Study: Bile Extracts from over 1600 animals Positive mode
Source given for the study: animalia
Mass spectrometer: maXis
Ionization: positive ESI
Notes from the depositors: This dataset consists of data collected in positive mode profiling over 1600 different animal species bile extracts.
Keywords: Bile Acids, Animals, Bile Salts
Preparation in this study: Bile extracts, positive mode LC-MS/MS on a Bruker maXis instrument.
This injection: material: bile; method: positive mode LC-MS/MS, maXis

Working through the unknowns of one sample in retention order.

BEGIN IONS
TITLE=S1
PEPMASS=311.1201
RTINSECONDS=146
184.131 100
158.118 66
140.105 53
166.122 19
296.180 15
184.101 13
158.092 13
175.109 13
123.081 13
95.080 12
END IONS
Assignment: By mass alone: 158.118 C8H16NO2+, 123.081 C8H11O+. Formula: undetermined. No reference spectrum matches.

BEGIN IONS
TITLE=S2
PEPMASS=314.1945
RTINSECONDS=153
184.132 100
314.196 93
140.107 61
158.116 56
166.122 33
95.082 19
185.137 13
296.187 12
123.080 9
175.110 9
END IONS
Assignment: Formula candidates: C16H28NO5+ (score 0.91, explains 57%). The first would be C16H27NO5 as [M+H]+. Assuming C16H28NO5+: peaks explained: 296.187 C16H26NO4+, 184.132 C10H18NO2+, 166.122 C10H16NO+, 158.116 C8H16NO2+, 140.107 C8H14NO+, 123.080 C8H11O+. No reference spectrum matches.

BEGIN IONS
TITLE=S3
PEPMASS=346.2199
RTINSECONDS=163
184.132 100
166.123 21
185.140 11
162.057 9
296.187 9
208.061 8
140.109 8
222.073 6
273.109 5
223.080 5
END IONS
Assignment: By mass alone: 166.123 C10H16NO+. Formula candidates: C17H32NO6+ (score 0.13, explains 47%). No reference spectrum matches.

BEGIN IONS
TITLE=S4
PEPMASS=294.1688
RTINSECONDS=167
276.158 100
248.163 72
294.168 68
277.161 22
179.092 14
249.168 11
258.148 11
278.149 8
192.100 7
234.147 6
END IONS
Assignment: Tentative composition C16H24NO4+.
Peak formulas, by exact mass: 234.147 = C14H20NO2+ (loss of C2H4O2); 248.163 = C15H22NO2+ (loss of CH2O2); 258.148 = C16H20NO2+ (loss of 2 H2O); 276.158 = C16H22NO3+ (loss of H2O); 294.168 = C16H24NO4+ (precursor)

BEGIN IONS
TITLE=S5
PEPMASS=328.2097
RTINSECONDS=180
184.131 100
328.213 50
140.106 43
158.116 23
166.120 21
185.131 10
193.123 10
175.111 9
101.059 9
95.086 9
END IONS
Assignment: Tentative composition C17H30NO5+. A better scan would help confirm this.

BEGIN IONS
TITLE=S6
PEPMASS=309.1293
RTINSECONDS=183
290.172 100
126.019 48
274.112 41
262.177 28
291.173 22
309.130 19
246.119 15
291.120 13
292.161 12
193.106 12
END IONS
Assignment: Precursor loses H2O to 291.120. By mass alone: 126.019 C5H4NO3+. Formula: undetermined. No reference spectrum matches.

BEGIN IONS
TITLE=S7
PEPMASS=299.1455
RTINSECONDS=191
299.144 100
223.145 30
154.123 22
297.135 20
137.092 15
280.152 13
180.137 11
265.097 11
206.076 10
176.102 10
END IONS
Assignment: Precursor loses C6H10O5 to 137.092. Formula: undetermined. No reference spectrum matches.

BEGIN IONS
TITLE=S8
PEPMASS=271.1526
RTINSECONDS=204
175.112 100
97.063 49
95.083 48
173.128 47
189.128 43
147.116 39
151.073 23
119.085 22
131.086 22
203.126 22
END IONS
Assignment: Tentative composition C14H23O5+. Much of the strong signal is not assigned to this ion.

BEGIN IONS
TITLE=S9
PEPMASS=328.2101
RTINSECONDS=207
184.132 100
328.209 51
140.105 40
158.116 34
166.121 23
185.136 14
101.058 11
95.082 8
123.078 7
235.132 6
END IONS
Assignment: Tentative composition C17H30NO5+. This spectrum alone may not be enough to confirm it.
Peak formulas, by exact mass: 158.116 = C8H16NO2+ (loss of C9H14O3); 184.132 = C10H18NO2+ (loss of C7H12O3); 235.132 = C14H19O3+ (loss of C3H11NO2); 328.209 = C17H30NO5+ (precursor)

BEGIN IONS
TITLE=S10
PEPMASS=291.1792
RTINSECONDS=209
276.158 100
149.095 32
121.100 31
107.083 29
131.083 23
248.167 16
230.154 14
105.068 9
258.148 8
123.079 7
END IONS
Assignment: Formula candidates: C14H27O6+ (score 0.25, explains 34%). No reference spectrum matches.

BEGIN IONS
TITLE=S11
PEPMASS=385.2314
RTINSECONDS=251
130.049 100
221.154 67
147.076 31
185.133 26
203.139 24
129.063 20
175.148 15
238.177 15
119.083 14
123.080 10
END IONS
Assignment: Tentative composition C19H33N2O6+.
Peak formulas, by exact mass: 123.080 = C8H11O+; 130.049 = C5H8NO3+; 147.076 = C5H11N2O3+; 175.148 = C13H19+; 185.133 = C14H17+; 203.139 = C9H19N2O3+ (loss of C10H14O3); 221.154 = C14H21O2+ (loss of C5H12N2O4)

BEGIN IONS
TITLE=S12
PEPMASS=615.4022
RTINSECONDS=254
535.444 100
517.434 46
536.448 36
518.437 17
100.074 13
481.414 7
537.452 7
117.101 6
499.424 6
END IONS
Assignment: Precursor loses SO3 to 535.444. By mass alone: 117.101 C5H13N2O+. Formula: undetermined. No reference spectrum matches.

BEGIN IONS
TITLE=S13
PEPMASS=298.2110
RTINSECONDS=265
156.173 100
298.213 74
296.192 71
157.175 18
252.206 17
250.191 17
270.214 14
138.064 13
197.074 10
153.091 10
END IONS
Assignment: Precursor loses CH2O2 to 252.206. Formula: undetermined. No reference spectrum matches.

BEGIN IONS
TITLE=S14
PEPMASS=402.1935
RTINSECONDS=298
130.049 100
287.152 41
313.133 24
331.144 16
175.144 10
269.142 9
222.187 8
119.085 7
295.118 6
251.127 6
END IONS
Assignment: By mass alone: 119.085 C9H11+. Formula: undetermined. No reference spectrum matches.

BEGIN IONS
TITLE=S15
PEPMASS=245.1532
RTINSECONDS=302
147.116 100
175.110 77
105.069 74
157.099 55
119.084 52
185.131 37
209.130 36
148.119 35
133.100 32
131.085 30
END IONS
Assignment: The ion is C16H21O2+. Much of the strong signal is not assigned to this ion.

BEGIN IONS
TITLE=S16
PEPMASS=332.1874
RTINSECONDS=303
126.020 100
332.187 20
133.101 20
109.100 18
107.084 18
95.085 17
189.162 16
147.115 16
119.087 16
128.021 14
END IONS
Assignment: Tentative composition C16H30NO4S+.
Peak formulas, by exact mass: 95.085 = C7H11+; 107.084 = C8H11+; 109.100 = C8H13+; 126.020 = C5H4NO3+; 133.101 = C10H13+ (loss of C6H17NO4S); 332.187 = C16H30NO4S+ (precursor)

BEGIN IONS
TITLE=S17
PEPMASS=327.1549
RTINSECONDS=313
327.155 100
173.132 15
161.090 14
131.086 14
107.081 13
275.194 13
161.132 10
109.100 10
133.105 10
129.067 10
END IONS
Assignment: Tentative composition C18H24NaO4+.

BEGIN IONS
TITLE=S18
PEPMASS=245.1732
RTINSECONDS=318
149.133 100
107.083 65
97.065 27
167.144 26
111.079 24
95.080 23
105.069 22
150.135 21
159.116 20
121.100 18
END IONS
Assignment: Tentative composition C13H25O4+.

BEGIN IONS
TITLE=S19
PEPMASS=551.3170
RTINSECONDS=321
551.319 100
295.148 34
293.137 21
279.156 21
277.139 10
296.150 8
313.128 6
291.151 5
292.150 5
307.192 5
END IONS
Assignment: Formula: undetermined. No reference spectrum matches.

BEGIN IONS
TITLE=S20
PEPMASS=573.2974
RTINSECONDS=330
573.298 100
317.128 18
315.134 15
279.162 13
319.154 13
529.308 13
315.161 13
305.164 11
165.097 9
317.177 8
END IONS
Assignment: Precursor loses CO2 to 529.308. Formula: undetermined. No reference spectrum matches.

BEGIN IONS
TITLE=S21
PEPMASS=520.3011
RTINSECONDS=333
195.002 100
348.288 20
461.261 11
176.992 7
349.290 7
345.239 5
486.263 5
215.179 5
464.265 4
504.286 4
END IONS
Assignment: Ion C23H48NNaO8P+, likely [M+Na]+ of C23H48NO8P; structure open. Another ion of the same compound would help confirm this.
Peak formulas, by exact mass: 176.992 = C3H7NaO5P+; 195.002 = C3H9NaO6P+; 215.179 = C16H23+; 461.261 = C21H43NaO7P+ (loss of C2H5NO)

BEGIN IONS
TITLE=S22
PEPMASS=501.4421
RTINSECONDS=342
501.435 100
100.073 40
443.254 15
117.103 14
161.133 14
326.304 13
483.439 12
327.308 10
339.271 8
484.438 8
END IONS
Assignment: By mass alone: 117.103 C5H13N2O+. Formula: undetermined. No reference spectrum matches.

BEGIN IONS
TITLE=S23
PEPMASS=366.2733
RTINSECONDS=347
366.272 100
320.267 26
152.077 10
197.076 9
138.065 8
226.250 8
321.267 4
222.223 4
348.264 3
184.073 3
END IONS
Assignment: Precursor loses H2O to 348.264, CH2O2 to 320.267. By mass alone: 138.065 C6H8N3O+. Formula: undetermined. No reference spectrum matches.

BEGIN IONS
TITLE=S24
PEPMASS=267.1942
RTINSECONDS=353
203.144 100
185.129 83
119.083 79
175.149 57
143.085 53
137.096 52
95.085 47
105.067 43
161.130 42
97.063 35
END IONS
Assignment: Tentative composition C16H27O3+. A better scan would help confirm this. Much of the strong signal is not assigned to this ion.

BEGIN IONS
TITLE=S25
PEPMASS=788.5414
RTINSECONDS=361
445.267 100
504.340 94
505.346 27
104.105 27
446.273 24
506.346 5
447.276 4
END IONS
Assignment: Tentative composition C42H79NO10P+.

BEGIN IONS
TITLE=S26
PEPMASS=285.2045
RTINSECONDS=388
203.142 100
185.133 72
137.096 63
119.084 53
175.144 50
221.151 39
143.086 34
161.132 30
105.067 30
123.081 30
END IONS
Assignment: Ion C16H29O4+, likely [M+H]+ of C16H28O4; structure open.
Candidates for C16H28O4 [M+H]+, with the chance of each: 10% methyl 4-[4-(4-methoxy-4-oxobutyl)cyclohexyl]butanoate, COC(=O)CCCC1CCC(CCCC(=O)OC)CC1; 90% other
Peak formulas, by exact mass: 119.084 = C9H11+ (loss of C7H18O4); 123.081 = C8H11O+ (loss of C8H18O3); 137.096 = C9H13O+ (loss of C7H16O3); 143.086 = C11H11+ (loss of C5H18O4); 185.133 = C14H17+ (loss of C2H12O4); 203.142 = C14H19O+ (loss of C2H10O3)

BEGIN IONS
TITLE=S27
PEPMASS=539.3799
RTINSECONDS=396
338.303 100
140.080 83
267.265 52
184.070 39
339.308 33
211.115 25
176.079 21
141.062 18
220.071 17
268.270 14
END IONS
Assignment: The ion is C26H56N2O7P+. A better scan would help confirm this.

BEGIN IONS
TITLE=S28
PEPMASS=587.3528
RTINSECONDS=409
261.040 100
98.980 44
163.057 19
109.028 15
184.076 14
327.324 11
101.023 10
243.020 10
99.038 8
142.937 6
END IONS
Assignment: [M+H]+ of C34H50O8, probably Cc1cc(CCC(=O)OCCOCCOCCOC(=O)CCc2cc(C)c(O)c(C(C)(C)C)c2)cc(C(C)(C)C)c1O. A better scan would help confirm this.
Candidates for C34H50O8 [M+H]+, with the chance of each: 73% Cc1cc(CCC(=O)OCCOCCOCCOC(=O)CCc2cc(C)c(O)c(C(C)(C)C)c2)cc(C(C)(C)C)c1O; 27% other
Peak formulas, by exact mass: 101.023 = C4H5O3+; 109.028 = C6H5O2+; 261.040 = C13H9O6+; 327.324 = C21H43O2+

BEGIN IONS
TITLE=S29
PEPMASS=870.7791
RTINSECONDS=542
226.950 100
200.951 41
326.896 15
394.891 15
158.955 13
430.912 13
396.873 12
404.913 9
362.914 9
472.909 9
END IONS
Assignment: Tentative composition C52H104NO8+. Another ion of the same compound would help confirm this. Much of the strong signal is not assigned to this ion.
